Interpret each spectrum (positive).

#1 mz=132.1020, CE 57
69.0705 3
86.0969 100 C5H12N+ (loss of CH2O2)
104.0579 14
115.0545 3
117.0575 12
Result: Tentatively Isoleucine, CCC(C)C(N)C(=O)O or a related isomer (C6H13NO2, [M+H]+). Estimated probability 0.63. RT 2.3 min.
Chance of each structure for C6H13NO2 [M+H]+: 63% Isoleucine, CCC(C)C(N)C(=O)O | 5% Leucine, CC(C)CC(N)C(=O)O | 32% something else

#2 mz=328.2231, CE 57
55.0548 17 C4H7+
57.0579 3
69.0704 8 C5H9+
70.0657 56 C4H8N+
72.0813 67 C4H10N+
86.0969 81 C5H12N+
116.0709 100 C5H10NO2+
185.1649 53 C10H21N2O+
213.1597 44 C11H21N2O2+
229.1543 4
328.2254 3 C16H30N3O4+ (precursor)
Result: Tentatively Leu-Val-Pro, CC(C)CC(N)C(=O)NC(C(=O)N1CCCC1C(=O)O)C(C)C or a related isomer (C16H29N3O4, [M+H]+). Estimated probability 0.52. RT 2.3 min.
Chance of each structure for C16H29N3O4 [M+H]+: 10% Ile-Val-Pro, CCC(C)C(N)C(=O)NC(C(=O)N1CCCC1C(=O)O)C(C)C | 8% Val-Ile-Pro, CCC(C)C(NC(=O)C(N)C(C)C)C(=O)N1CCCC1C(=O)O | 6% Leu-Val-Pro, CC(C)CC(N)C(=O)NC(C(=O)N1CCCC1C(=O)O)C(C)C | 4% Val-Leu-Pro, CC(C)CC(NC(=O)C(N)C(C)C)C(=O)N1CCCC1C(=O)O | 72% something else

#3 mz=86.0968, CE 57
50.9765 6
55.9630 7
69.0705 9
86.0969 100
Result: Best ion formula, uncertain: C5H12N+. RT 2.3 min.

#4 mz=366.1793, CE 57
70.0654 3 C4H8N+
72.0811 6 C4H10N+
74.0603 5 C3H8NO+
86.0967 8 C5H12N+
91.0542 11 C7H7+
103.0542 3 C8H7+
119.0491 3 C8H7O+
120.0804 11 C8H10N+
136.0761 13 C8H10NO+
173.1291 15 C8H17N2O2+
201.1229 7
207.1120 6
366.1786 100 C16H29KN3O4+ (precursor)
Result: Tentatively Leu-Val-Pro, CC(C)CC(N)C(=O)NC(C(=O)N1CCCC1C(=O)O)C(C)C or a related isomer (C16H29N3O4, [M+K]+). This ion alone may not settle the call. Estimated probability 0.51. RT 2.4 min.

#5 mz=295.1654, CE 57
57.0579 2
69.0704 13 C5H9+
86.0969 100 C5H12N+
91.0546 4 C7H7+
95.0610 4 C5H7N2+
136.0759 7 C8H10NO+
136.0865 2
182.0816 8 C9H12NO3+
295.1658 10 C15H23N2O4+ (precursor)
Result: Tentatively H-Leu-Tyr-OH, CC(C)CC(N)C(=O)NC(Cc1ccc(O)cc1)C(=O)O or a related isomer (C15H22N2O4, [M+H]+). Estimated probability 0.63. RT 2.4 min.
Chance of each structure for C15H22N2O4 [M+H]+: 63% H-Leu-Tyr-OH, CC(C)CC(N)C(=O)NC(Cc1ccc(O)cc1)C(=O)O | 11% Ile-Tyr, CCC(C)C(N)C(=O)NC(Cc1ccc(O)cc1)C(=O)O | 26% something else

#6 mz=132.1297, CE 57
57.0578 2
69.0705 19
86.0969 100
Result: Formula: undetermined. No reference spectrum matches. The spectrum may be mixed. RT 2.4 min.

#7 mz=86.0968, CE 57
56.0500 32 C3H6N+ (loss of C2H6)
57.0579 51
58.0657 18 C3H8N+ (loss of C2H4)
69.0704 100 C5H9+ (loss of NH3)
86.0969 91 C5H12N+ (precursor)
Result: Likely formula C5H11N ([M+H]+, ion C5H12N+). Estimated probability 0.81. RT 2.4 min.

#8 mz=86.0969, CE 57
56.0501 10 C3H6N+ (loss of C2H6)
57.0579 22
58.0657 6 C3H8N+ (loss of C2H4)
64.0341 3
69.0341 13
69.0704 50 C5H9+ (loss of NH3)
86.0969 100 C5H12N+ (precursor)
Result: Likely formula C5H11N ([M+H]+, ion C5H12N+). Estimated probability 0.80. RT 2.5 min.

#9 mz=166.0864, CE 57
53.0392 2
79.0548 3
80.0499 9 C5H6N+ (loss of C4H6O2)
87.0445 7 C4H7O2+ (loss of C5H5N)
91.0546 5 C7H7+ (loss of C2H5NO2)
93.0703 3
95.0495 6 C6H7O+ (loss of C3H5NO)
103.0546 31 C8H7+ (loss of CH5NO2)
107.0495 2
120.0810 100 C8H10N+ (loss of CH2O2)
131.0497 2
166.0859 7 C9H12NO2+ (precursor)
Result: [M+H]+ of C9H11NO2; probably Phenylalanine, NC(Cc1ccccc1)C(=O)O or a near isomer. Estimated probability 0.75. RT 2.5 min.
Chance of each structure for C9H11NO2 [M+H]+: 48% Phenylalanine, NC(Cc1ccccc1)C(=O)O | 52% something else

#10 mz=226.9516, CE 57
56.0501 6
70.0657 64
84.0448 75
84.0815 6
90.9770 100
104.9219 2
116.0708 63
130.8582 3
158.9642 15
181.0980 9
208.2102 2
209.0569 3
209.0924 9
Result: Probably not a sample metabolite as such: salt cluster ion, C3H3O6Na4+. This scan alone may not settle the call. Estimated probability 0.95. RT 2.6 min.

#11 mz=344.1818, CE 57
70.0657 100 C4H8N+
72.0813 5 C4H10N+
84.0448 3
183.1127 3
199.1080 8 C9H15N2O3+
227.1027 18 C10H15N2O4+
229.1184 5 C10H17N2O4+
247.1291 3
344.1818 20 C15H26N3O6+ (precursor)
Result: [M+H]+ of C15H25N3O6; probably Pro-Glu-Val, CC(C)C(NC(=O)C(CCC(=O)O)NC(=O)C1CCCN1)C(=O)O or a near isomer. Estimated probability 0.77. RT 2.6 min.
Chance of each structure for C15H25N3O6 [M+H]+: 77% Pro-Glu-Val, CC(C)C(NC(=O)C(CCC(=O)O)NC(=O)C1CCCN1)C(=O)O | 23% something else

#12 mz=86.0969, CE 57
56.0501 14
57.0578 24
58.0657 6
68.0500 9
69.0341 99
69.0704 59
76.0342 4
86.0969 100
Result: Likely formula C5H11N ([M+H]+, ion C5H12N+). RT 2.6 min.

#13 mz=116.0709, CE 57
70.0657 100 C4H8N+ pyrrolinium (proline/pyrrolidine immonium)
116.0709 13 C5H10NO2+ (precursor)
Result: [M+H]+ of C5H9NO2, probably Proline, O=C(O)C1CCCN1. This scan alone may not settle the call. Estimated probability 0.84. RT 2.7 min.
Chance of each structure for C5H9NO2 [M+H]+: 84% Proline, O=C(O)C1CCCN1 | 16% something else

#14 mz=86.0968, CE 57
56.0501 14 C3H6N+ (loss of C2H6)
57.0579 22
58.0656 11 C3H8N+ (loss of C2H4)
68.0500 9
69.0340 53
69.0704 47 C5H9+ (loss of NH3)
86.0968 100 C5H12N+ (precursor)
Result: Likely formula C5H11N ([M+H]+, ion C5H12N+). Estimated probability 0.79. RT 2.7 min.
Chance of each structure for C5H11N [M+H]+: 15% pentan-2-imine, CCCC(C)=N | 10% Piperidine, C1CCNCC1 | 75% something else

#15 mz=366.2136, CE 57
56.0500 7 C3H6N+
70.0656 10 C4H8N+
81.0451 6 C4H5N2+
82.0531 5
83.0608 31 C4H7N2+
86.0969 16 C5H12N+
93.0451 20 C5H5N2+
94.0530 5
95.0608 9 C5H7N2+
110.0716 100 C5H8N3+
166.0614 29 C7H8N3O2+
178.1342 8 C10H16N3+
223.1553 10 C11H19N4O+
234.1237 21 C12H16N3O2+
235.1186 7
251.1503 85 C12H19N4O2+
253.1298 7 C11H17N4O3+
366.2132 21 C17H28N5O4+ (precursor)
Result: Tentatively CC(C)CC(N)C(=O)NC(Cc1cnc[nH]1)C(=O)N1CCCC1C(=O)O or a related isomer (C17H27N5O4, [M+H]+). Estimated probability 0.52. RT 2.8 min.
Chance of each structure for C17H27N5O4 [M+H]+: 39% CC(C)CC(N)C(=O)NC(Cc1cnc[nH]1)C(=O)N1CCCC1C(=O)O | 17% CCC(C)C(N)C(=O)NC(Cc1cnc[nH]1)C(=O)N1CCCC1C(=O)O | 44% something else

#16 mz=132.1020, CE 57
69.0703 5 C5H9+ (loss of CH5NO2)
86.0968 100 C5H12N+ (loss of CH2O2)
132.1026 2 C6H14NO2+ (precursor)
Result: Likely formula C6H13NO2 ([M+H]+, ion C6H14NO2+). Estimated probability 0.77. RT 2.8 min.
Chance of each structure for C6H13NO2 [M+H]+: 34% Leucine, CC(C)CC(N)C(=O)O | 10% Isoleucine, CCC(C)C(N)C(=O)O | 4% Norleucine, CCCCC(N)C(=O)O | 52% something else

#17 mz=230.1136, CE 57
70.0657 100 C4H8N+
71.0690 5
133.0610 4
213.0871 5 C9H13N2O4+ (loss of NH3)
230.1142 21 C9H16N3O4+ (precursor)
Result: Tentatively prolylasparagine, NC(=O)CC(NC(=O)C1CCCN1)C(=O)O or a related isomer (C9H15N3O4, [M+H]+). Estimated probability 0.69. RT 2.8 min.
Chance of each structure for C9H15N3O4 [M+H]+: 69% prolylasparagine, NC(=O)CC(NC(=O)C1CCCN1)C(=O)O | 31% something else

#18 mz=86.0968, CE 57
55.0546 3 C4H7+ (loss of CH5N)
56.0501 11 C3H6N+ (loss of C2H6)
57.0578 18
58.0657 7 C3H8N+ (loss of C2H4)
68.0500 3
69.0340 36
69.0704 46 C5H9+ (loss of NH3)
86.0968 100 C5H12N+ (precursor)
Result: Likely formula C5H11N ([M+H]+, ion C5H12N+). Estimated probability 0.79. RT 2.8 min.
Chance of each structure for C5H11N [M+H]+: 15% pentan-2-imine, CCCC(C)=N | 10% Piperidine, C1CCNCC1 | 75% something else

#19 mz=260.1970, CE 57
56.0501 9 C3H6N+
67.0547 3
69.0704 11 C5H9+
70.0657 2
84.0812 100 C5H10N+
86.0969 60 C5H12N+
101.1077 2
129.1024 35 C6H13N2O+
130.0865 35 C6H12NO2+
147.1129 46 C6H15N2O2+
242.1862 8 C12H24N3O2+ (loss of H2O)
243.1696 3
260.1970 76 C12H26N3O3+ (precursor)
Result: Tentatively H-Lys-Leu-OH, CC(C)CC(NC(=O)C(N)CCCCN)C(=O)O or a related isomer (C12H25N3O3, [M+H]+). Likely class: Carboxylic acids and derivatives. Estimated probability 0.56. RT 2.9 min.
Chance of each structure for C12H25N3O3 [M+H]+: 56% H-Lys-Leu-OH, CC(C)CC(NC(=O)C(N)CCCCN)C(=O)O | 4% Lysyl-Isoleucine, CCC(C)C(NC(=O)C(N)CCCCN)C(=O)O | 40% something else

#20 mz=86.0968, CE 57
56.0501 11 C3H6N+ (loss of C2H6)
57.0579 14
58.0658 6 C3H8N+ (loss of C2H4)
64.9864 2
68.0500 6
69.0341 26
69.0704 47 C5H9+ (loss of NH3)
74.0207 3
86.0969 100 C5H12N+ (precursor)
Result: Likely formula C5H11N ([M+H]+, ion C5H12N+). Estimated probability 0.79. RT 2.9 min.
Chance of each structure for C5H11N [M+H]+: 15% pentan-2-imine, CCCC(C)=N | 10% Piperidine, C1CCNCC1 | 75% something else

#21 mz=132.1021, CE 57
69.0705 7 C5H9+ (loss of CH5NO2)
86.0969 100 C5H12N+ (loss of CH2O2)
132.1027 2 C6H14NO2+ (precursor)
Result: Likely formula C6H13NO2 ([M+H]+, ion C6H14NO2+). Likely class: Carboxylic acids and derivatives. Estimated probability 0.77. RT 2.9 min.
Chance of each structure for C6H13NO2 [M+H]+: 30% Norleucine, CCCCC(N)C(=O)O | 9% Leucine, CC(C)CC(N)C(=O)O | 61% something else

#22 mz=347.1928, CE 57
56.0501 13 C3H6N+
67.0548 2
70.0657 13 C4H8N+
84.0450 7 C4H6NO+
84.0813 100 C5H10N+
101.1078 3
102.0553 3
129.1024 29 C6H13N2O+
147.1126 2
240.1339 6
330.1653 2
347.1942 54 C14H27N4O6+ (precursor)
Result: Likely formula C14H26N4O6 ([M+H]+, ion C14H27N4O6+). Estimated probability 0.98. RT 3.0 min.
Chance of each structure for C14H26N4O6 [M+H]+: 27% Lys-Glu-Ala, CC(NC(=O)C(CCC(=O)O)NC(=O)C(N)CCCCN)C(=O)O | 6% Glu-Lys-Ala, CC(NC(=O)C(CCCCN)NC(=O)C(N)CCC(=O)O)C(=O)O | 67% something else

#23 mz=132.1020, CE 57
69.0704 7 C5H9+ (loss of CH5NO2)
86.0969 100 C5H12N+ (loss of CH2O2)
Result: Tentatively Isoleucine, CCC(C)C(N)C(=O)O or a related isomer (C6H13NO2, [M+H]+). Estimated probability 0.53. RT 3.0 min.
Chance of each structure for C6H13NO2 [M+H]+: 53% Isoleucine, CCC(C)C(N)C(=O)O | 9% Leucine, CC(C)CC(N)C(=O)O | 3% Norleucine, CCCCC(N)C(=O)O | 35% something else

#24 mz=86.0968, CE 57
50.0202 2
56.0500 10 C3H6N+ (loss of C2H6)
57.0579 17
58.0658 7 C3H8N+ (loss of C2H4)
68.0499 5
69.0340 30
69.0704 45 C5H9+ (loss of NH3)
83.9922 3
86.0968 100 C5H12N+ (precursor)
Result: Likely formula C5H11N ([M+H]+, ion C5H12N+). Estimated probability 0.79. RT 3.0 min.
Chance of each structure for C5H11N [M+H]+: 15% pentan-2-imine, CCCC(C)=N | 10% Piperidine, C1CCNCC1 | 75% something else

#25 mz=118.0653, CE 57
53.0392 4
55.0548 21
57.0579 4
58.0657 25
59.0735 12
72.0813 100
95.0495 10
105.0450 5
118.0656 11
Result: Ion formula C8H8N+; adduct and structure open. Some main peaks are unassigned, so the spectrum may be mixed. The spectrum may be mixed. RT 3.1 min.

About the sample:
Instrument: Thermo Q Exactive HF hybrid Orbitrap
Preparation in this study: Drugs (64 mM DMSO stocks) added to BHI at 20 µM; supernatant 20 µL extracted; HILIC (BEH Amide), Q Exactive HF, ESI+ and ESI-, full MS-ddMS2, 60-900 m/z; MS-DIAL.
Run details: medium: Brain Heart Infusion; treatment: vehicle (DMSO); dose: 20 µM; run type: medium control; material: bacterial growth medium
Project: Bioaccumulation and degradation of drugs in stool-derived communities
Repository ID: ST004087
